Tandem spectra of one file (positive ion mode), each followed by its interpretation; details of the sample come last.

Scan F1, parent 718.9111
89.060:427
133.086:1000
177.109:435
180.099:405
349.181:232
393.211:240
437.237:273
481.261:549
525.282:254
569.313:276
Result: Fragments with one fitting formula: 133.086 C6H13O3+, 89.060 C4H9O2+. Possible markers: 133.086 (polyethylene glycol unit), 89.060 (polyethylene glycol unit). Elutes at 239 s.

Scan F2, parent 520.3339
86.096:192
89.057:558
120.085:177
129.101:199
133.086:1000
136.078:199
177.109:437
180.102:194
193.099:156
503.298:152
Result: Ion formula C22H50NO12+; adduct and structure open. This scan alone may not settle the call. Much of the strong signal is not assigned to this ion. Elutes at 191 s.

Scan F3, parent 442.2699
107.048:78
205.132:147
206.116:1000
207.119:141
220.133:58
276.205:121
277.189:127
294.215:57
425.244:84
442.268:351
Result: Ion C25H36N3O4+, likely [M+H]+ of C25H35N3O4; structure open. Elutes at 185 s.
Peak formulas, by exact mass: 107.048 C7H7O+ | 205.132 C12H17N2O+ | 206.116 C12H16NO2+ | 276.205 C16H26N3O+ loss of C9H10O3 | 277.189 C16H25N2O2+ loss of C9H11NO2 | 294.215 C16H28N3O2+ loss of C9H8O2 | 442.268 precursor
Possible structures for C25H35N3O4 [M+H]+ (probability): NCCCCN(CCCNC(=O)CCc1ccc(O)cc1)C(=O)CCc1ccc(O)cc1 (in silico), p=0.11 | O=C(CCc1ccc(O)cc1)NCCCCNCCCNC(=O)CCc1ccc(O)cc1 (in silico), p=0.05 | none of these, p=0.84

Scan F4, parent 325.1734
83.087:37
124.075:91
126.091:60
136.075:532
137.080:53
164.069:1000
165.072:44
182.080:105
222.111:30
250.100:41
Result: Candidate ion formulas, none certain: C16H25N2O5+, score 0.21. Fragments with one fitting formula: 126.091 C7H12NO+. Elutes at 189 s.

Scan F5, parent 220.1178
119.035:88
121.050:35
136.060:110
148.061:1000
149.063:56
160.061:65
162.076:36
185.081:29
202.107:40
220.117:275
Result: Tentatively Zeatin, CC(=CCNc1nc[nH]c2ncnc1-2)CO (C10H13N5O, [M+H]+). Class: Imidazopyrimidines. Elutes at 19 s.
Peak formulas, by exact mass: 119.035 C5H3N4+ loss of C5H11NO | 136.060 C5H6N5+ loss of C5H8O | 148.061 C6H6N5+ loss of C4H8O | 160.061 C7H6N5+ loss of C3H8O | 202.107 C10H12N5+ loss of H2O | 220.117 precursor
Possible structures for C10H13N5O [M+H]+ (probability): Zeatin, CC(=CCNc1nc[nH]c2ncnc1-2)CO, p=0.58 | 3-ethyl-1-(7H-purin-6-yl)azetidin-3-ol, CCC1(O)CN(c2ncnc3nc[nH]c23)C1, p=0.09 | none of these, p=0.33

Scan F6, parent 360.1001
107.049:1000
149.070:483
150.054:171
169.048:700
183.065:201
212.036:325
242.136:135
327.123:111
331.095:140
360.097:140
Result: [M+H]+ of C17H17N3O4S, probably Omeprazole sulfide 5-carboxylic acid, COc1ccc2nc(SCc3ncc(C(=O)O)c(OC)c3C)[nH]c2c1. This scan alone may not settle the call. Elutes at 186 s.
Peak formulas, by exact mass: 107.049 C7H7O+ | 149.070 C8H9N2O+ (*c1nc2ccc(OC)cc2[nH]1) | 150.054 C8H8NO2+ | 169.048 C8H9O4+ loss of C9H9N3S | 183.065 C9H11O4+ loss of C8H7N3S | 212.036 C9H10NO3S+ (*SCc1ncc(C(=O)O)c(OC)c1C) | 331.095 C16H17N3O3S+• | 360.097 precursor
Possible structures for C17H17N3O4S [M+H]+ (probability): Omeprazole sulfide 5-carboxylic acid, COc1ccc2nc(SCc3ncc(C(=O)O)c(OC)c3C)[nH]c2c1, p=0.86 | none of these, p=0.14

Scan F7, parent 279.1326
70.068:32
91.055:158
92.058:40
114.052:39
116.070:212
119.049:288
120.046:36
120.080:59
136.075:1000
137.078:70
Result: Likely tyrosyl-proline, NC(Cc1ccc(O)cc1)C(=O)N1CCCC1C(=O)O or a close isomer (C14H18N2O4, [M+H]+). This scan alone may not settle the call. Elutes at 40 s.
Peak formulas, by exact mass: 116.070 C5H10NO2+ loss of C9H9NO2 | 119.049 C8H7O+ loss of C6H12N2O3 | 120.080 C8H10N+ loss of C6H9NO4 | 136.075 C8H10NO+ loss of C6H9NO3
Possible structures for C14H18N2O4 [M+H]+ (probability): tyrosyl-proline, NC(Cc1ccc(O)cc1)C(=O)N1CCCC1C(=O)O, p=0.71 | none of these, p=0.29

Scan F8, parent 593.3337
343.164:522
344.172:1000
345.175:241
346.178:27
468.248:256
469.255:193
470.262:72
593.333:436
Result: Ion C33H45N4O6+, likely [M+H]+ of C33H44N4O6; structure open. Elutes at 247 s.
Peak formulas, by exact mass: 343.164 C19H23N2O4+ | 344.172 C19H24N2O4+• | 469.255 C28H37O6+ loss of C5H8N4 | 470.262 C26H36N3O5+ loss of C7H9NO | 593.333 precursor
Possible structures for C33H44N4O6 [M+H]+ (probability): CCC1=C(C)C(Cc2[nH]c(C=C3N=C(CC4NC(=O)C(C)C4CC)C(C)=C3CCC(=O)O)c(CCC(=O)O)c2C)NC1=O (in silico), p=0.16 | none of these, p=0.84

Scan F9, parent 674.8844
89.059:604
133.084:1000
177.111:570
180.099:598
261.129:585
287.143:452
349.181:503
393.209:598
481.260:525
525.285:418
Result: Fragments with one fitting formula: 89.059 C4H9O2+. Possible markers: 89.059 (polyethylene glycol unit). Elutes at 234 s.

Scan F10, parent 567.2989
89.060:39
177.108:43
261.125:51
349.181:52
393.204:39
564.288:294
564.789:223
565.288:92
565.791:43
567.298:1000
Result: Fragments with one fitting formula: 89.060 C4H9O2+. Elutes at 222 s.

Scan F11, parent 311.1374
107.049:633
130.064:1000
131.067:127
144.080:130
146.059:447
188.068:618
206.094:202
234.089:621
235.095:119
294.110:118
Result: Tentatively O=C(O)C(Cc1c[nH]c2ccccc12)NCc1ccc(O)cc1 or a related isomer (C18H18N2O3, [M+H]+). Elutes at 176 s.
Peak formulas, by exact mass: 107.049 C7H7O+ | 130.064 C9H8N+ loss of C9H11NO3 | 144.080 C10H10N+ loss of C8H9NO3 | 146.059 C9H8NO+ loss of C9H11NO2 | 234.089 C16H12NO+ loss of C2H7NO2 | 294.110 C18H16NO3+ loss of NH3
Possible structures for C18H18N2O3 [M+H]+ (probability): O=C(O)C(Cc1c[nH]c2ccccc12)NCc1ccc(O)cc1, p=0.28 | O=C(O)C(Cc1c[nH]c2ccccc12)NCc1ccccc1O, p=0.04 | none of these, p=0.68

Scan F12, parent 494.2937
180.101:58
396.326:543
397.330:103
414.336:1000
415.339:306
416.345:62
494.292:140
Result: Best ion formula, uncertain: C27H44NO5S+. This scan alone may not settle the call. Elutes at 252 s.

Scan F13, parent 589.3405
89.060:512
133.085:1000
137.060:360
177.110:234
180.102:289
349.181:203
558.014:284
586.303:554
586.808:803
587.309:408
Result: Fragments with one fitting formula: 137.060 C8H9O2+, 133.085 C6H13O3+. Possible markers: 133.085 (polyethylene glycol unit). Elutes at 228 s.

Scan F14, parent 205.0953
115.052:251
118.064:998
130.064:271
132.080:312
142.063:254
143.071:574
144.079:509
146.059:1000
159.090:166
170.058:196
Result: Best ion formula, uncertain: C9H14N2NaO2+. Another ion of the same compound would help confirm this. Elutes at 54 s.
Peak formulas, by exact mass: 115.052 C9H7+ loss of H7N2NaO2 | 118.064 C8H8N+ loss of CH6NNaO2 | 130.064 C9H8N+ loss of H6NNaO2 | 132.080 C9H10N+ loss of H4NNaO2 | 146.059 C9H8NO+ loss of H6NNaO

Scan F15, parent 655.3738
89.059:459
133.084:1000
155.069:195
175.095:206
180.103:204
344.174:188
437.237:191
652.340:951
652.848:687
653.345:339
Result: Fragments with one fitting formula: 155.069 C8H11O3+, 89.059 C4H9O2+. Possible markers: 89.059 (polyethylene glycol unit). Elutes at 234 s.

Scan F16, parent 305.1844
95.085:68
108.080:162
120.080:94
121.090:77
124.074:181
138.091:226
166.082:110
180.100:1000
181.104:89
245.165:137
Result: Candidate ion formulas, none certain: C17H25N2O3+, score 0.14. Fragments with one fitting formula: 138.091 C8H12NO+, 120.080 C8H10N+, 108.080 C7H10N+, 95.085 C7H11+. Elutes at 221 s.

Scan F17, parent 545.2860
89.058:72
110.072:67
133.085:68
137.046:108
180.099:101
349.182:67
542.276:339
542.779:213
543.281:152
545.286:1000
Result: Fragments with one fitting formula: 133.085 C6H13O3+. Possible markers: 133.085 (polyethylene glycol unit). Elutes at 221 s.

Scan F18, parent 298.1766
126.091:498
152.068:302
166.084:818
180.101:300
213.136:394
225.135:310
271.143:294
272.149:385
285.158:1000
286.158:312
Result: Fragments with one fitting formula: 126.091 C7H12NO+. Elutes at 249 s.

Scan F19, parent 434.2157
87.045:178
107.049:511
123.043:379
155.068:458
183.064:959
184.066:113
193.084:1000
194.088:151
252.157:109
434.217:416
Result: Fragments with one fitting formula: 123.043 C7H7O2+, 107.049 C7H7O+. Elutes at 178 s.

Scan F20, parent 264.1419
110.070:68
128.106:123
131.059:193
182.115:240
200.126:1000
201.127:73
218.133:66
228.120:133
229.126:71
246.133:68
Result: Ion C11H22NO6+, likely [M+H]+ of C11H21NO6; structure open. This scan alone may not settle the call. Elutes at 24 s.
Peak formulas, by exact mass: 128.106 C7H14NO+ loss of C4H8O5 | 200.126 C10H18NO3+ loss of CH2O2 + H2O | 246.133 C11H20NO5+ loss of H2O
Possible structures for C11H21NO6 [M+H]+ (probability): CC(C)CC(NCC(=O)C(O)C(O)CO)C(=O)O, p=0.10 | none of these, p=0.90

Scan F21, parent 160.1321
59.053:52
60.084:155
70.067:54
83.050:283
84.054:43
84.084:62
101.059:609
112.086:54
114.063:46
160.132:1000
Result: Ion formula C8H18NO2+; adduct and structure open. This scan alone may not settle the call. Elutes at 16 s.
Peak formulas, by exact mass: 101.059 C5H9O2+ loss of C3H9N | 160.132 precursor

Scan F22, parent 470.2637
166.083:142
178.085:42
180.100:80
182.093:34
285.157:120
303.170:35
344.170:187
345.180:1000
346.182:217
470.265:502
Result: Candidate ion formulas, none certain: C26H36N3O5+, score 0.27. Elutes at 234 s.

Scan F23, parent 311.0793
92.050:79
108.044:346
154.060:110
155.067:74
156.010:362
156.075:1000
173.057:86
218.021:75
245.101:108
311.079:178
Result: [M+H]+ of C12H14N4O4S, probably Sulfadimethoxine, COc1cc(NS(=O)(=O)c2ccc(N)cc2)nc(OC)n1. Elutes at 230 s.
Peak formulas, by exact mass: 92.050 C6H6N+ (*c1ccc(N)cc1) | 108.044 C6H6NO+ | 154.060 C6H8N3O2+ (*Nc1cc(OC)nc(OC)n1) | 156.010 C6H6NO2S+ (*S(=O)(=O)c1ccc(N)cc1) | 156.075 C6H10N3O2+ (*Nc1cc(OC)nc(OC)n1) | 218.021 C6H8N3O4S+ (*S(=O)(=O)Nc1cc(OC)nc(OC)n1) | 245.101 C12H13N4O2+ loss of H2O2S | 311.079 precursor
Possible structures for C12H14N4O4S [M+H]+ (probability): Sulfadimethoxine, COc1cc(NS(=O)(=O)c2ccc(N)cc2)nc(OC)n1, p=0.79 | sulphamoprine, COc1cc(OC)nc(NS(=O)(=O)c2ccc(N)cc2)n1, p=0.09 | Sulfadoxine, COc1ncnc(NS(=O)(=O)c2ccc(N)cc2)c1OC, p=0.05 | none of these, p=0.07

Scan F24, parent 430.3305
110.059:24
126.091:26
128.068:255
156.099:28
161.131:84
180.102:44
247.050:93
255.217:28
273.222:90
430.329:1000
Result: Best ion formula, uncertain: C27H44NO3+. Elutes at 251 s.

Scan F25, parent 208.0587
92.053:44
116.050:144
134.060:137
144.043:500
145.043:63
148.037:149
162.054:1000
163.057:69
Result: Precursor loses CH2O2 to 162.054, C2H4O2 to 148.037, CH2O2 + H2O to 144.043. Elutes at 95 s.

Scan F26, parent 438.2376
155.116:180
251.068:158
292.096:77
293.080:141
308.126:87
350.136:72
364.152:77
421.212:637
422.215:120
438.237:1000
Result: [M+H]+ of C25H31N3O4, probably Lunarine, O=C1CCC23C=CC(=O)NCCCCNCCCNC(=O)C=Cc4ccc(c2c4)OC3C1. Elutes at 181 s.
Peak formulas, by exact mass: 155.116 C8H15N2O+ | 251.068 C16H11O3+ loss of C9H21N3O | 292.096 C18H14NO3+ loss of C7H18N2O | 293.080 C18H13O4+ loss of C7H19N3 | 308.126 C19H18NO3+ loss of C6H14N2O | 350.136 C21H20NO4+ loss of C4H12N2 | 364.152 C22H22NO4+ loss of C3H10N2 | 438.237 precursor
Possible structures for C25H31N3O4 [M+H]+ (probability): Lunarine, O=C1CCC23C=CC(=O)NCCCCNCCCNC(=O)C=Cc4ccc(c2c4)OC3C1, p=0.83 | O=C1CCC23C=CC(=O)NCCCNCCCCNC(=O)C=Cc4ccc(c2c4)OC3C1, p=0.11 | none of these, p=0.06

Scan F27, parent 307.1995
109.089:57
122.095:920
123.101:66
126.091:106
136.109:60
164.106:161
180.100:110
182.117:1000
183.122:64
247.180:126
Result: Best ion formula, uncertain: C17H27N2O3+. Elutes at 261 s.
Peak formulas, by exact mass: 122.095 C8H12N+ loss of C9H15NO3 | 126.091 C7H12NO+ loss of C10H15NO2 | 164.106 C10H14NO+ loss of C7H13NO2 | 180.100 C10H14NO2+ loss of C7H13NO | 182.117 C10H16NO2+ loss of C7H11NO | 247.180 C15H23N2O+ loss of C2H4O2

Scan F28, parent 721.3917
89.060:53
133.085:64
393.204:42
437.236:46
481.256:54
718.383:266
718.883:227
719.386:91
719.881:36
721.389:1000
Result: Fragments with one fitting formula: 133.085 C6H13O3+. Possible markers: 133.085 (polyethylene glycol unit). Elutes at 238 s.

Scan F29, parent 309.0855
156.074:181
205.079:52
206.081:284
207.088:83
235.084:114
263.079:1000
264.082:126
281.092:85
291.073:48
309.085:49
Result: Best ion formula, uncertain: C17H13N2O4+. This spectrum alone may not be enough to confirm it. Elutes at 242 s.
Peak formulas, by exact mass: 235.084 C15H11N2O+ loss of C2H2O3 | 263.079 C16H11N2O2+ loss of CH2O2 | 309.085 precursor
Possible structures for C17H12N2O4 [M+H]+ (probability): Flazin, O=C(O)c1cc2c([nH]c3ccccc32)c(-c2ccc(CO)o2)n1, p=0.23 | Chaetominedione, O=c1[nH]c(=O)c(-c2ccc(CO)o2)c2[nH]c3ccccc3cc1-2, p=0.04 | none of these, p=0.73

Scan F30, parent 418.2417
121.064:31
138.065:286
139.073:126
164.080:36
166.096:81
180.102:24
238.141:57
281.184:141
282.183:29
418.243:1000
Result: Tentatively O=C1CC2(CCCC2)C(O)C(=O)N1CCCCN1CCN(c2ncc(O)cn2)CC1 or a related isomer (C21H31N5O4, [M+H]+). Elutes at 195 s.
Peak formulas, by exact mass: 121.064 C8H9O+ | 138.065 C6H8N3O+ | 139.073 C6H9N3O+• | 164.080 C8H10N3O+ | 166.096 C8H12N3O+ | 180.102 C10H14NO2+ | 238.141 C13H20NO3+ loss of C8H12N4O | 281.184 C15H25N2O3+ loss of C6H7N3O | 282.183 C19H24NO+ loss of C2H8N4O3 | 418.243 precursor
Possible structures for C21H31N5O4 [M+H]+ (probability): O=C1CC2(CCCC2)C(O)C(=O)N1CCCCN1CCN(c2ncc(O)cn2)CC1, p=0.26 | O=C1CC2(CCC(O)C2)CC(=O)N1CCCCN1CCN(c2ncc(O)cn2)CC1 (in silico), p=0.06 | O=C1CC2(CCCC2)C(C(=O)NCCCCN2CCN(c3ncc(O)cn3)CC2)O1 (in silico), p=0.03 | none of these, p=0.65

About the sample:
Organism or sample type: Homo sapiens
Acquired on: impact
Study design: Fecal samples from patients with Crohn's disease or ulcerative colitis who underwent surgery (ileocolonic resection or colectomy) were profiled by untargeted LC-MS/MS. The design allows comparison of the two inflammatory bowel disease groups.
Sample metadata: material: feces; treatment: surgery (ileocolonic resection or colectomy); clinical group: ulcerative colitis
Title: SEED Grants - IBD Fecal
